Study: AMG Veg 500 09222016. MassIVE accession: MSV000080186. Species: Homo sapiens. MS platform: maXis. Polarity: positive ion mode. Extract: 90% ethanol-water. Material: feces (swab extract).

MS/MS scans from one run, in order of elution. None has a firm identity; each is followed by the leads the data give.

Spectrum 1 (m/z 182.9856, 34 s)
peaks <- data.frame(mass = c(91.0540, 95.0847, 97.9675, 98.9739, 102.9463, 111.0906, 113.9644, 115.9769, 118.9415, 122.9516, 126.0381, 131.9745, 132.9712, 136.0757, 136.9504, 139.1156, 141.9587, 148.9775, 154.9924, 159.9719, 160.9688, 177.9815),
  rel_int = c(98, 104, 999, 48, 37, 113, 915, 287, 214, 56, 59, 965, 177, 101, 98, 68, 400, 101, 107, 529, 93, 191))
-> Likely inorganic or metal-containing ion. Estimated probability 0.80.

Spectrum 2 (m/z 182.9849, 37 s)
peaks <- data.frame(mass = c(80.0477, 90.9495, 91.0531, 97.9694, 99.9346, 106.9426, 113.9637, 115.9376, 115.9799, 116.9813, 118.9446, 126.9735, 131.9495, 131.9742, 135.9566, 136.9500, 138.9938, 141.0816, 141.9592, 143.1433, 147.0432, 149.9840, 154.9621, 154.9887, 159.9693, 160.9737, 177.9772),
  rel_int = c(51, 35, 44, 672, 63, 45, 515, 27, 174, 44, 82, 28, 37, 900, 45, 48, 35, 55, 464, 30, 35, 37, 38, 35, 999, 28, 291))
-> Likely inorganic or metal-containing ion. Estimated probability 0.80.

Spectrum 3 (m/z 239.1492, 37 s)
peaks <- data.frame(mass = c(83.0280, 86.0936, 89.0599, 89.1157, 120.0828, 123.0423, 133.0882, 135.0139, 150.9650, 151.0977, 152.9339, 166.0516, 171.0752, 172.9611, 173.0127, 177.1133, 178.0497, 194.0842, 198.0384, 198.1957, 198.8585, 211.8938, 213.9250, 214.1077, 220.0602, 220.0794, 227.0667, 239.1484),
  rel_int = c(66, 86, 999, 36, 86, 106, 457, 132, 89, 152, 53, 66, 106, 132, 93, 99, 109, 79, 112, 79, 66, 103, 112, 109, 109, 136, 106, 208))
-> Tentatively pentaethylene glycol, OCCOCCOCCOCCOCCO or a related isomer (C10H22O6, [M+H]+). Some main peaks are unassigned, so the spectrum may be mixed.

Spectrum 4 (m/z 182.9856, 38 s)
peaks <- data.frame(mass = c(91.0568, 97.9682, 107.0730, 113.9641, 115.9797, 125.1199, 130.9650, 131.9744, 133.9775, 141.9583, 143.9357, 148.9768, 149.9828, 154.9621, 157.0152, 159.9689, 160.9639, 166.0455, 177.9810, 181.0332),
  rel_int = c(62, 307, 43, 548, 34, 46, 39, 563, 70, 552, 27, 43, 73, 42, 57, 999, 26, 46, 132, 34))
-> Likely inorganic or metal-containing ion. Estimated probability 0.80.

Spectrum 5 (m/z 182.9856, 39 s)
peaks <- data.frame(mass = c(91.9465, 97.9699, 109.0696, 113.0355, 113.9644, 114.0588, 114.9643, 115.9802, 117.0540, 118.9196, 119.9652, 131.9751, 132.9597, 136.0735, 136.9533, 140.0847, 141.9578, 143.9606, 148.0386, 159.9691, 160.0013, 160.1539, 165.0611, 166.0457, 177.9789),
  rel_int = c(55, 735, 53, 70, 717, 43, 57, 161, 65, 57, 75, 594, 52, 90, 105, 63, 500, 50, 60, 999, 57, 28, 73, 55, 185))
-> Likely inorganic or metal-containing ion. Estimated probability 0.80.

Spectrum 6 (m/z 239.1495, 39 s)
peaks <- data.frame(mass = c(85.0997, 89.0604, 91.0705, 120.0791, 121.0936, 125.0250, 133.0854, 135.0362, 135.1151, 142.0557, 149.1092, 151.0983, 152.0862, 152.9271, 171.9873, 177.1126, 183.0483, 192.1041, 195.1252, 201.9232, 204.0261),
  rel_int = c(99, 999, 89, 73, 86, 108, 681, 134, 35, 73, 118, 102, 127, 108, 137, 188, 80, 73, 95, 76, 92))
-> Likely pentaethylene glycol, OCCOCCOCCOCCOCCO (C10H22O6, [M+H]+). This scan alone may not settle the call. Estimated probability 0.70.
Peak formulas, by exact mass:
177.1126 C8H17O4+ (loss of C2H6O2)
133.0854 C6H13O3+
89.0604 C4H9O2+
Structure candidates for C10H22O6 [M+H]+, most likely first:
pentaethylene glycol, OCCOCCOCCOCCOCCO: 70%
not listed: 30%

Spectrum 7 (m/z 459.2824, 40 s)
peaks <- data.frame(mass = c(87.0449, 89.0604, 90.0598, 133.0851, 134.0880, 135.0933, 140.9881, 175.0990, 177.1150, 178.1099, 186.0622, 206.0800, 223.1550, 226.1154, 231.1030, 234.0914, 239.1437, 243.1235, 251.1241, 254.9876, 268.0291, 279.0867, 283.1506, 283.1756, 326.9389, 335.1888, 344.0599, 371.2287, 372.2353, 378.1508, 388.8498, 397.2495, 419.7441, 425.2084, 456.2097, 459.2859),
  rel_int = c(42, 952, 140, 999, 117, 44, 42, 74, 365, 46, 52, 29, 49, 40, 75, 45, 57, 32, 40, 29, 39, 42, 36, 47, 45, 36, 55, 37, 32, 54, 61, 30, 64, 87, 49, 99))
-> Likely decaethylene glycol, OCCOCCOCCOCCOCCOCCOCCOCCOCCOCCO (C20H42O11, [M+H]+). This scan alone may not settle the call. Estimated probability 0.73.
Peak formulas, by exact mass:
283.1756 C12H27O7+
239.1437 C17H19O+
133.0851 C6H13O3+
89.0604 C4H9O2+
87.0449 C4H7O2+
Structure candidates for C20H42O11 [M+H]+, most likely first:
decaethylene glycol, OCCOCCOCCOCCOCCOCCOCCOCCOCCOCCO: 73%
not listed: 27%

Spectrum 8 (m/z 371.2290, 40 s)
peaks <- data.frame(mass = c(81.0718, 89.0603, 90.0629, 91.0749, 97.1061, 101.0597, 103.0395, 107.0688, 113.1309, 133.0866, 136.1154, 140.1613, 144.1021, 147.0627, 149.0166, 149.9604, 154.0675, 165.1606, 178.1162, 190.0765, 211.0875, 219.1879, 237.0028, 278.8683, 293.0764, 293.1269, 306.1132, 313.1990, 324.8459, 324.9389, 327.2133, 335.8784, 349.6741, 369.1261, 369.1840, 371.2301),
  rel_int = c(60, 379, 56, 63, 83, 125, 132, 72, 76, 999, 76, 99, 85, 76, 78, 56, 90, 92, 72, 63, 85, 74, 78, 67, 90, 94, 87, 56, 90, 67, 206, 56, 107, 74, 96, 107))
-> Tentative composition C16H35O9+. This scan alone may not settle the call. Estimated probability 0.86.
Peak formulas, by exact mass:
371.2301 C16H35O9+ (precursor)
133.0866 C6H13O3+
103.0395 C4H7O3+
101.0597 C5H9O2+
91.0749 C4H11O2+
89.0603 C4H9O2+

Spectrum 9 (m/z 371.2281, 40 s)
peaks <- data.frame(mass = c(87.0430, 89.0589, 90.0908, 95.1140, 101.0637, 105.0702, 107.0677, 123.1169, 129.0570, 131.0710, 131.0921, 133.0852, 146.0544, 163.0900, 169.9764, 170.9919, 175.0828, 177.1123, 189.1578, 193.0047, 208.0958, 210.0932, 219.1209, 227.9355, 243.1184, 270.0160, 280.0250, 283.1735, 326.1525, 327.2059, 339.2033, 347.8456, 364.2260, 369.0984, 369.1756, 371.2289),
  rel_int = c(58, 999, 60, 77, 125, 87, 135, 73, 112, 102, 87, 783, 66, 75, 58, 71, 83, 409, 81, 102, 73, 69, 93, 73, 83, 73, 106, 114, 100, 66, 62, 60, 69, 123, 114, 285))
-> Tentative composition C16H35O9+. Estimated probability 0.83.
Peak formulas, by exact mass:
371.2289 C16H35O9+ (precursor)
283.1735 C12H27O7+ (loss of C4H8O2)
177.1123 C8H17O4+
133.0852 C6H13O3+
123.1169 C9H15+
105.0702 C8H9+
89.0589 C4H9O2+
87.0430 C4H7O2+

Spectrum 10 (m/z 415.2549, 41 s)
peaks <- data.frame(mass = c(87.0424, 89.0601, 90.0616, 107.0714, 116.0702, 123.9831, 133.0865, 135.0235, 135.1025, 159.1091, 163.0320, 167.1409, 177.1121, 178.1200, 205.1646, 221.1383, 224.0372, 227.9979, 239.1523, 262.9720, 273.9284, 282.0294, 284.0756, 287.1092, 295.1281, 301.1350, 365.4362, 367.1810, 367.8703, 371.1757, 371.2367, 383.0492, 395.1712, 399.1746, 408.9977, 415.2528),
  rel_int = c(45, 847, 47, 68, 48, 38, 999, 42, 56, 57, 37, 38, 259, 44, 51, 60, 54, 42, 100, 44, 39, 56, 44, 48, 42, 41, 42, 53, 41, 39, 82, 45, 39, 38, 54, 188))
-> Likely Nonaethylene glycol, OCCOCCOCCOCCOCCOCCOCCOCCOCCO (C18H38O10, [M+H]+). This scan alone may not settle the call. Estimated probability 0.77.
Peak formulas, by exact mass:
415.2528 C18H39O10+ (precursor)
221.1383 C10H21O5+
177.1121 C8H17O4+
133.0865 C6H13O3+
89.0601 C4H9O2+
Structure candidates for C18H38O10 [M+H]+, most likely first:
Nonaethylene glycol, OCCOCCOCCOCCOCCOCCOCCOCCOCCO: 77%
OCCOCCOCCOCC(COCCO)COCCOCCOCCO: 4%
not listed: 19%

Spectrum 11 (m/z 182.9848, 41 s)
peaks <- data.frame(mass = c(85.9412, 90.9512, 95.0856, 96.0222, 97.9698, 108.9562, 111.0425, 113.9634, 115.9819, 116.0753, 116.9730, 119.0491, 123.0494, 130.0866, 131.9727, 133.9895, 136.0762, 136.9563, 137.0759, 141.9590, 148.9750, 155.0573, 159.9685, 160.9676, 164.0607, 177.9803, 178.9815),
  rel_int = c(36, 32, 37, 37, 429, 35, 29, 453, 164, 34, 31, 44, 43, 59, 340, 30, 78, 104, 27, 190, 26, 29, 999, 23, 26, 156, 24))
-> Likely inorganic or metal-containing ion. Estimated probability 0.80.

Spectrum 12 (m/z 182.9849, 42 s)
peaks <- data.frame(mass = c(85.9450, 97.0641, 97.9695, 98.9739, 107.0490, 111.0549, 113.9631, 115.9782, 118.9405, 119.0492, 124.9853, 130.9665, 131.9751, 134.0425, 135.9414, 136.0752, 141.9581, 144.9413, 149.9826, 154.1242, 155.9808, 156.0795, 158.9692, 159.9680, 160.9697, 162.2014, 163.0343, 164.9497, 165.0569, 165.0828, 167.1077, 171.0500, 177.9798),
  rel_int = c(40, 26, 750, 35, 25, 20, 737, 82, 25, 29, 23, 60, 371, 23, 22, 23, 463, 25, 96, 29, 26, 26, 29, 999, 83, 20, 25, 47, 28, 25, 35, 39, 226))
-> Likely inorganic or metal-containing ion. Estimated probability 0.80.

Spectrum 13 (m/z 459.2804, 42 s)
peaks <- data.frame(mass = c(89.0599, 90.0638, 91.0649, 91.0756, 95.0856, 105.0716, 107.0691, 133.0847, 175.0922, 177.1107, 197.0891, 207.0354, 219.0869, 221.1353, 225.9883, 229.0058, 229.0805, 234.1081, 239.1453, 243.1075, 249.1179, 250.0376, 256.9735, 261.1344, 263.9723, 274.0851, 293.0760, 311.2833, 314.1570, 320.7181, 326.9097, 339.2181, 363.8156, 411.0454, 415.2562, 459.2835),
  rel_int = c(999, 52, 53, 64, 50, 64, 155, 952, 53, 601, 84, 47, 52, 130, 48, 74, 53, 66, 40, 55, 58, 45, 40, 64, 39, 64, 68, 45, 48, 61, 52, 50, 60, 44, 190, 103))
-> Likely decaethylene glycol, OCCOCCOCCOCCOCCOCCOCCOCCOCCOCCO (C20H42O11, [M+H]+). Likely class: Organooxygen compounds. Estimated probability 0.79.
Peak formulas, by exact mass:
459.2835 C20H43O11+ (precursor)
243.1075 C8H19O8+
219.0869 C9H15O6+
177.1107 C8H17O4+
133.0847 C6H13O3+
107.0691 C4H11O3+
95.0856 C7H11+
91.0756 C4H11O2+
89.0599 C4H9O2+
Structure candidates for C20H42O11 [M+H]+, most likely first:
decaethylene glycol, OCCOCCOCCOCCOCCOCCOCCOCCOCCOCCO: 79%
not listed: 21%

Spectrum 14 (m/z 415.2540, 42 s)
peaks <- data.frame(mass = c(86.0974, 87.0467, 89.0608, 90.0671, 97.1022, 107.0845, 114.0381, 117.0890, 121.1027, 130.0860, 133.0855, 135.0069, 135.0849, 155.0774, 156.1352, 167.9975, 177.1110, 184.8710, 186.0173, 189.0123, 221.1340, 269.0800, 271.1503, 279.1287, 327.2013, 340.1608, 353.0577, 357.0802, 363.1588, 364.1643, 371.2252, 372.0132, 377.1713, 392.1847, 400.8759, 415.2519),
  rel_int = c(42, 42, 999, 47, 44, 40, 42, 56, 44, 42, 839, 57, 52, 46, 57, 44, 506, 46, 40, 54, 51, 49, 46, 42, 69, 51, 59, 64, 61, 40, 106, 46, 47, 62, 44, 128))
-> The ion is C18H39O10+. Likely class: Organooxygen compounds. This scan alone may not settle the call. Estimated probability 0.98.
Peak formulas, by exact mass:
415.2519 C18H39O10+ (precursor)
371.2252 C16H35O9+ (loss of C2H4O)
327.2013 C14H31O8+ (loss of C4H8O2)
177.1110 C8H17O4+
133.0855 C6H13O3+
107.0845 C8H11+

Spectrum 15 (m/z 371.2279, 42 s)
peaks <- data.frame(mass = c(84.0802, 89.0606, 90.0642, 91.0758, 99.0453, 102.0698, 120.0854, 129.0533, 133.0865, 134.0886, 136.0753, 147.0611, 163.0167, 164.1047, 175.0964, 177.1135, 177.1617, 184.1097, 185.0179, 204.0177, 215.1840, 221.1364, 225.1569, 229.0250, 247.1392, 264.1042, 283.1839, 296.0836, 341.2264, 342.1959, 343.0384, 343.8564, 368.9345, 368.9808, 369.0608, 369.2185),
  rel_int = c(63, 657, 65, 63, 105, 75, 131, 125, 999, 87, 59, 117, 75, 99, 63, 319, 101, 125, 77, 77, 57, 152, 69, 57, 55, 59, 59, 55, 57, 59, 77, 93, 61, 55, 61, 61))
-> The ion is C16H35O9+. This scan alone may not settle the call.

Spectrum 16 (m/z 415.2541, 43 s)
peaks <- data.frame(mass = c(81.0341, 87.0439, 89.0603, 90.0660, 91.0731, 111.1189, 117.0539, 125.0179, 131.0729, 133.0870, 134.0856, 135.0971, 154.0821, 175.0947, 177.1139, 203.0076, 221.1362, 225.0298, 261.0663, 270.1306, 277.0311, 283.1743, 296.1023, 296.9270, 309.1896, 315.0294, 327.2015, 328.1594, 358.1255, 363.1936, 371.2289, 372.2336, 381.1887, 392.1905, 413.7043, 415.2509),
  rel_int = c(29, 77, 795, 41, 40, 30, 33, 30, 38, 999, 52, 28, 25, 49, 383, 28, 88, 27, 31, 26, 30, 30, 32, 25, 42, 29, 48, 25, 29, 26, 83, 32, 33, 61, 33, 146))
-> The ion is C18H39O10+. This scan alone may not settle the call.
